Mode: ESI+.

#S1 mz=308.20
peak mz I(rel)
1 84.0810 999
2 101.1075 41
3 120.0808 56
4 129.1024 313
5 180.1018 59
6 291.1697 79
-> Fragments with one fitting formula: 129.1024 C6H13N2O+, 120.0808 C8H10N+, 84.0810 C5H10N+. No confident formula. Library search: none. Retention 2.5 min.

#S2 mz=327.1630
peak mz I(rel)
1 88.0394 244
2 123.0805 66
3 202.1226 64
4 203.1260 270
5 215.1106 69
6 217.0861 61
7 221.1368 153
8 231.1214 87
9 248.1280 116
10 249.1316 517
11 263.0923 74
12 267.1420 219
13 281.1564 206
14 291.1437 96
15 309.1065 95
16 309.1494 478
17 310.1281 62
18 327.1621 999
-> Tentative composition C16H24NO6+. The selected precursor is its M+1 isotope peak. Retention 2.9 min.

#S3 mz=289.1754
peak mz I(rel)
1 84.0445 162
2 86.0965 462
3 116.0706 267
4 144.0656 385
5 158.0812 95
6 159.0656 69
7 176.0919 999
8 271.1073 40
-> Fragments with one fitting formula: 158.0812 C7H12NO3+, 144.0656 C6H10NO3+, 116.0706 C5H10NO2+, 86.0965 C5H12N+, 84.0445 C4H6NO+. No confident formula. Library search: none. Retention 3.7 min.

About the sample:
Source given for the study: environmental samples
Instrument: Q Exactive
Sample metadata: material: seawater dissolved organic matter; extract: PPL solid-phase extraction, methanol elution; method: C18 reverse phase, positive ESI, Q Exactive; latitude and longitude as deposited: 34.85 N, 121.56 W
Title: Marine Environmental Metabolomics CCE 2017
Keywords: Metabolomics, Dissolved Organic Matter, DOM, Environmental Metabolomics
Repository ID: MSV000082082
